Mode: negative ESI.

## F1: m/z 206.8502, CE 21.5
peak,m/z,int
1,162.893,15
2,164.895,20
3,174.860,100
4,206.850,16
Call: Likely inorganic or metal-containing ion. Observed at 2267 s.

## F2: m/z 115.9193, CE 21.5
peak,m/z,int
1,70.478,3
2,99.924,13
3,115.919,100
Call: Likely inorganic or metal-containing ion. This scan alone may not settle the call. Observed at 2273 s.

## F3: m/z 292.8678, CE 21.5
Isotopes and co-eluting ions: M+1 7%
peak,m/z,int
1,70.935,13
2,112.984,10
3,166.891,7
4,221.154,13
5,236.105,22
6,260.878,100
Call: Likely inorganic or metal-containing ion. Observed at 2274 s.

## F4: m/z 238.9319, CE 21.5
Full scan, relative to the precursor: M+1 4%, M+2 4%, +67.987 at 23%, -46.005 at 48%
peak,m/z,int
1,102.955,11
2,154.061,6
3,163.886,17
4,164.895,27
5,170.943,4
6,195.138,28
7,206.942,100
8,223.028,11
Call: Likely inorganic or metal-containing ion. Observed at 2274 s.

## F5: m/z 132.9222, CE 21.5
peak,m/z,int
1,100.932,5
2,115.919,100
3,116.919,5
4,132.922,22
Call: Likely inorganic or metal-containing ion. This scan alone may not settle the call. Observed at 2275 s.

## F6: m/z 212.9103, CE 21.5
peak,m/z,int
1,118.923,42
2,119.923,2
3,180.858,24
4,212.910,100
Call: Likely inorganic or metal-containing ion. Observed at 2275 s.

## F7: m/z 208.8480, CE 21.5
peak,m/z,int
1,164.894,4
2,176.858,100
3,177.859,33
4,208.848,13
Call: Likely inorganic or metal-containing ion. Observed at 2267 s.

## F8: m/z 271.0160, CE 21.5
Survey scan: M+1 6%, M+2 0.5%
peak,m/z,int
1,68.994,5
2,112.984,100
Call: Likely inorganic or metal-containing ion. Observed at 2274 s.

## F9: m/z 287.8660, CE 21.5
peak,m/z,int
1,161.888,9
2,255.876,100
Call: Likely inorganic or metal-containing ion. This scan alone may not settle the call. Observed at 2269 s.

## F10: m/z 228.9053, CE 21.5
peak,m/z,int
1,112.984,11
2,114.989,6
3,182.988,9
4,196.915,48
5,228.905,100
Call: Likely inorganic or metal-containing ion. Observed at 2271 s.

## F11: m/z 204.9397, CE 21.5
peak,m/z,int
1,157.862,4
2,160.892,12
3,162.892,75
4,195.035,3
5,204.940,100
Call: Likely inorganic or metal-containing ion. Observed at 2267 s.

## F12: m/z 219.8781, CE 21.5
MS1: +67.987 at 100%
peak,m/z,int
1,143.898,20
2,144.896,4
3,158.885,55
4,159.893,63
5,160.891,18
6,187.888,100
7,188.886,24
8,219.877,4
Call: Likely inorganic or metal-containing ion. Observed at 2273 s.

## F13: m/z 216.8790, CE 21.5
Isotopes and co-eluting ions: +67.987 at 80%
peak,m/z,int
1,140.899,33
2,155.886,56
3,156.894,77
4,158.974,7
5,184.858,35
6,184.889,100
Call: Likely inorganic or metal-containing ion. Observed at 2272 s.

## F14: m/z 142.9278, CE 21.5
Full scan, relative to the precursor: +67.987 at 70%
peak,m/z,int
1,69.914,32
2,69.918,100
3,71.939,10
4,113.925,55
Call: Likely inorganic or metal-containing ion. This scan alone may not settle the call. Observed at 2272 s.

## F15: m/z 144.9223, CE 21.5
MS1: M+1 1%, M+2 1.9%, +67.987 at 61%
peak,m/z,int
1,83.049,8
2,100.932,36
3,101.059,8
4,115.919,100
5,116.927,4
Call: Likely inorganic or metal-containing ion. Observed at 2273 s.

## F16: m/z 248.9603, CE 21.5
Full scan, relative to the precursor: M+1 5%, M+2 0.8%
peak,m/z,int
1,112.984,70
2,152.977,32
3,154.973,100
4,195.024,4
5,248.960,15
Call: Likely inorganic or metal-containing ion. Observed at 2275 s.

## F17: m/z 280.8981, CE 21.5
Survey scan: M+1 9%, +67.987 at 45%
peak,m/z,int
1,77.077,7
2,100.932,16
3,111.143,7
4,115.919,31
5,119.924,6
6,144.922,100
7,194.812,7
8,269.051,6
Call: Likely inorganic or metal-containing ion. Observed at 2272 s.

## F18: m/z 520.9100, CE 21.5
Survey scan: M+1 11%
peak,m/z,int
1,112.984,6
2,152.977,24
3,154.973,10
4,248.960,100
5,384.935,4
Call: Likely inorganic or metal-containing ion. Observed at 2275 s.

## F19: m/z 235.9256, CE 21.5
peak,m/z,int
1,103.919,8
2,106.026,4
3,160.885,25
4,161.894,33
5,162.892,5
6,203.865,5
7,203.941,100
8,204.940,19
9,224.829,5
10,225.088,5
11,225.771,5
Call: Likely inorganic or metal-containing ion. The spectrum may be mixed. Observed at 2274 s.

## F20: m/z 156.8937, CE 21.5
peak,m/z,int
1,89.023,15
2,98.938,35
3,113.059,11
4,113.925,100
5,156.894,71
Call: Likely inorganic or metal-containing ion. The spectrum may be mixed. Observed at 2276 s.

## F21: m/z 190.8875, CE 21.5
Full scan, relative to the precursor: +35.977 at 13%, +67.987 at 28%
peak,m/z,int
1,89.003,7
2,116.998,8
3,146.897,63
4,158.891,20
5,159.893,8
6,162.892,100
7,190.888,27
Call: Likely inorganic or metal-containing ion. Observed at 2271 s.

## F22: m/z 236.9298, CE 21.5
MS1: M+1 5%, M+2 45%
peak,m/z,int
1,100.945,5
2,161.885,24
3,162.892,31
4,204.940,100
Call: Likely inorganic or metal-containing ion. Observed at 2268 s.

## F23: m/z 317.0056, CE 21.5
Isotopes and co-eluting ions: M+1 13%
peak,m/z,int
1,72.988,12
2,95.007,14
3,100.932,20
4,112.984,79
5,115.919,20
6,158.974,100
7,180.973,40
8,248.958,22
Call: Likely inorganic or metal-containing ion. Observed at 2271 s.

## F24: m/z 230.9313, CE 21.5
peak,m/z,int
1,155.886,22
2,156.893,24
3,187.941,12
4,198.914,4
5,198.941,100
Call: Likely inorganic or metal-containing ion. Observed at 2267 s.

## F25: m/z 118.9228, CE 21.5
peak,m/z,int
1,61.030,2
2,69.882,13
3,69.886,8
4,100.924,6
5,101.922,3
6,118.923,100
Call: Likely inorganic or metal-containing ion. Observed at 2270 s.

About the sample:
Organism or sample type: Solanum lycopersicum
Mass spectrometer: Thermo Q Exactive Plus Orbitrap
Preparation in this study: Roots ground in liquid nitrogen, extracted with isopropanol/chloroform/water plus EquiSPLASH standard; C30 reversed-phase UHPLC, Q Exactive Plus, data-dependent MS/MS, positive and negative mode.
This injection: extract: isopropanol/chloroform/methanol lipid extraction; treatment: control (no waterlogging); method: C30 reversed phase, negative mode; material: roots; strain: Moneymaker
Study: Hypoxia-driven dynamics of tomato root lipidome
